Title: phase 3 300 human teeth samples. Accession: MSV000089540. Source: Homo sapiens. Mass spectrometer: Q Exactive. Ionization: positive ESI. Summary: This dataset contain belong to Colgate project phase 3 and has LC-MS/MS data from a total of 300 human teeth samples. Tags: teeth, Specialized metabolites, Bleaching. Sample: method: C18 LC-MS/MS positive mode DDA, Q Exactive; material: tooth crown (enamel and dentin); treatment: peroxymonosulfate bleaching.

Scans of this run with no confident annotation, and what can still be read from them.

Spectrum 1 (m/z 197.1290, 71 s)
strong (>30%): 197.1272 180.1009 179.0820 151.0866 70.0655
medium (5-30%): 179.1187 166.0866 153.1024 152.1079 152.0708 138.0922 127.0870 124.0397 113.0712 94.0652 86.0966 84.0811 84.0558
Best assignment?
Neutral losses: H2O to 179.1187, CH5N to 166.0866, CH3NO to 152.1079, C2H6O to 151.0866. Low-mass fragments fit 153.1024 C8H13N2O+, 152.1079 C9H14NO+, 152.0708 C8H10NO2+, 151.0866 C8H11N2O+, 127.0870 C6H11N2O+, 124.0397 C6H6NO2+, 113.0712 C5H9N2O+, 94.0652 C6H8N+, 86.0966 C5H12N+, 84.0811 C5H10N+, 70.0655 C4H8N+. No formula scored well. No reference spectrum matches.

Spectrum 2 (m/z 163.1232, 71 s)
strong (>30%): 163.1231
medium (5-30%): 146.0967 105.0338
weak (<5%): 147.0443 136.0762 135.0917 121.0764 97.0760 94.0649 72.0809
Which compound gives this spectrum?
Ion formula probably C10H15N2+.

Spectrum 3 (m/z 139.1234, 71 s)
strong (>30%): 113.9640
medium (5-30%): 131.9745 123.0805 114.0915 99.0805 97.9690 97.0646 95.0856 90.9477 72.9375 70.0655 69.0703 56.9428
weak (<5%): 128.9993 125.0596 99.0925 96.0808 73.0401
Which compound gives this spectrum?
Composition C8H15N2+; not identified further. This scan alone may not settle the call. Some main peaks are unassigned, so the spectrum may be mixed.

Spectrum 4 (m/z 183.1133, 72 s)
strong (>30%): 168.1021 167.0818 [C8H11N2O2+ (CH4 lost)] 115.0870 [C5H11N2O+ (C4H4O lost)] 114.0917 [C6H12NO+ (C3H3NO lost)] 70.0655 [C4H8N+]
medium (5-30%): 167.1184 154.0865 [C8H12NO2+ (CH3N lost)] 140.1073 [C8H14NO+ (HNCO lost)] 139.0867 [C7H11N2O+ (C2H4O lost)] 129.1024 [C6H13N2O+ (C3H2O lost)] 126.0917 [C7H12NO+ (C2H3NO lost)] 124.0758 [C7H10NO+ (C2H5NO lost)] 117.9797 112.0758 [C6H10NO+ (C3H5NO lost)] 98.0603 [C5H8NO+ (C4H7NO lost)] 84.9599 84.0811 [C5H10N+ (C4H5NO2 lost)] 72.0812 [C4H10N+]
Best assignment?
Ion formula probably C9H15N2O2+.

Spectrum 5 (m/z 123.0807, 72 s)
strong (>30%): 123.0808 [C8H11O+ precursor]
weak (<5%): 95.0857 [C7H11+ (CO lost)] 79.0546 [C6H7+ (C2H4O lost)] 79.0182 [C5H3O+ (C3H8 lost)] 51.9984
What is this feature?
C8H11O+; most likely C8H10O as [M+H]+. No structure assigned.
Candidates for C8H10O [M+H]+, with the chance of each: 2-[(1R,2S,5R)-2-bicyclo[3.1.0]hex-3-enyl]acetaldehyde, O=CCC1C=CC2CC12: 5% | 2-methylcyclohexa-1,4-diene-1-carbaldehyde, CC1=C(C=O)CC=CC1: 4% | 2-cyclohex-2-en-1-ylideneacetaldehyde, O=CC=C1C=CCCC1: 4% | other: 87%

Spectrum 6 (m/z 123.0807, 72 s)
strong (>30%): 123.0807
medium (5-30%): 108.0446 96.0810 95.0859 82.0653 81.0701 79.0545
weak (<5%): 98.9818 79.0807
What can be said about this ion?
C8H11O+; most likely C8H10O as [M+H]+. No structure assigned.

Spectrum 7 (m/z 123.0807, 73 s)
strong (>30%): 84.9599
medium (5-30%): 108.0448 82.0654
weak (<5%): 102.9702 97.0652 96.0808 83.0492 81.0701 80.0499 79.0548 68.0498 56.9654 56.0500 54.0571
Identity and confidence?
Ion formula probably C8H11O+. This scan alone may not settle the call. Some main peaks are unassigned, so the spectrum may be mixed.

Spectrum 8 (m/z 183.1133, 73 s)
strong (>30%): 168.1019 167.0820 [C8H11N2O2+ (CH4 lost)] 115.0870 [C5H11N2O+ (C4H4O lost)] 114.0916 [C6H12NO+ (C3H3NO lost)]
medium (5-30%): 167.1188 166.1064 154.0867 [C8H12NO2+ (CH3N lost)] 153.0655 [C7H9N2O2+ (C2H6 lost)] 140.1071 [C8H14NO+ (HNCO lost)] 139.0868 [C7H11N2O+ (C2H4O lost)] 126.0917 [C7H12NO+ (C2H3NO lost)] 109.0651 [C7H9O+ (C2H6N2O lost)] 98.0602 [C5H8NO+ (C4H7NO lost)] 84.9599 84.0809 [C5H10N+ (C4H5NO2 lost)] 82.0654 [C5H8N+] 72.0811 [C4H10N+] 70.0655 [C4H8N+]
Identity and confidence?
Ion formula probably C9H15N2O2+.

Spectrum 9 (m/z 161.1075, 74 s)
strong (>30%): 161.1075 [C10H13N2+ precursor]
weak (<5%): 146.0838 [C9H10N2+•] 144.0813 [C10H10N+ (NH3 lost)] 117.0704 [C9H9+ (CH4N2 lost)] 105.0701 [C8H9+ (C2H4N2 lost)] 103.0134 101.9500 84.9597 79.0325
Identity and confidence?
C10H13N2+; most likely C10H12N2 as [M+H]+. No structure assigned.
Candidates for C10H12N2 [M+H]+, with the chance of each: 4,6,7-trimethyl-7,7a-dihydrocyclopenta[d]pyrimidine, CC1=C=C2C(C)=NC=NC2C1C: 15% | 2-(6-methylidenecyclohexa-2,4-dien-1-ylidene)imidazolidine, C=c1ccccc1=C1NCCN1: 9% | Tryptamine, NCCc1c[nH]c2ccccc12: 8% | other: 68%

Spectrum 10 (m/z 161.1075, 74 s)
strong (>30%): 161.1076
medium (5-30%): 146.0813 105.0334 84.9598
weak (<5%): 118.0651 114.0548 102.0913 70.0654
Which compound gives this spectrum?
Ion formula probably C10H13N2+. This scan alone may not settle the call.

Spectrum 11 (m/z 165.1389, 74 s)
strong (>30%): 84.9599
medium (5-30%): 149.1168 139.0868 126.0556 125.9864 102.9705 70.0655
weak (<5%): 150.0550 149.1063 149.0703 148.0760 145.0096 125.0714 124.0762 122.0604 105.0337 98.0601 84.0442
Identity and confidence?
Composition C10H17N2+; not identified further. This scan alone may not settle the call. Some main peaks are unassigned, so the spectrum may be mixed.

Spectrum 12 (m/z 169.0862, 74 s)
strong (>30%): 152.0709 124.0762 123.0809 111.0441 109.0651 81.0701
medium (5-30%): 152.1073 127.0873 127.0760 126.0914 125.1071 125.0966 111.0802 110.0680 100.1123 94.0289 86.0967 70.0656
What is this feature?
Neutral losses: C2H2O to 127.0760, CO2 to 125.0966, CH2O2 to 123.0809, C2H4O2 to 109.0651. Low-mass fragments fit 127.0873 C6H11N2O+, 127.0760 C7H11O2+, 125.0966 C8H13O+, 124.0762 C7H10NO+, 123.0809 C8H11O+, 111.0441 C6H7O2+, 109.0651 C7H9O+, 94.0289 C5H4NO+, 81.0701 C6H9+. No formula scored well. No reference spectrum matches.

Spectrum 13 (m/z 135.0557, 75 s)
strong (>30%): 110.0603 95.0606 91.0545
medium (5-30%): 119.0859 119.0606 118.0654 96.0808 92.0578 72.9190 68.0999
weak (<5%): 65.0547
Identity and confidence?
Composition C7H7N2O+; not identified further. This scan alone may not settle the call. Some main peaks are unassigned, so the spectrum may be mixed.

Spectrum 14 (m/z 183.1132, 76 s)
strong (>30%): 183.1136 [C9H15N2O2+ precursor] 165.1026 [C9H13N2O+ (H2O lost)] 141.9588 138.0554 [C7H8NO2+ (C2H7N lost)] 113.9640 70.0656 [C4H8N+]
medium (5-30%): 166.0865 [C9H12NO2+ (NH3 lost)] 159.9696 141.1025 [C7H13N2O+ (C2H2O lost)] 138.0919 [C8H12NO+ (CH3NO lost)] 131.9747 124.0762 [C7H10NO+ (C2H5NO lost)] 123.0808 [C8H11O+ (CH4N2O lost)] 101.9501 84.0812 [C5H10N+ (C4H5NO2 lost)] 81.0337 [C5H5O+] 72.9374 72.0812 [C4H10N+]
What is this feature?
Composition C9H15N2O2+; not identified further. This scan alone may not settle the call.

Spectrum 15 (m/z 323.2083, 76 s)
strong (>30%): 169.1339 [C9H17N2O+] 127.0870 [C6H11N2O+] 70.0655 [C4H8N+]
medium (5-30%): 254.1499 [C12H20N3O3+ (C4H7N lost)] 236.1403 [C12H18N3O2+ (C4H9NO lost)] 226.1555 [C11H20N3O2+ (C5H7NO lost)] 197.1290 [C10H17N2O2+] 170.1374 72.0812 [C4H10N+]
weak (<5%): 323.2067 [C16H27N4O3+ precursor] 173.0921 [C7H13N2O3+] 163.0498 [C8H7N2O2+] 155.0820 138.0557 135.0557 129.1025 115.0871 86.0968
What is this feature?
C16H27N4O3+; most likely C16H26N4O3 as [M+H]+. No structure assigned.
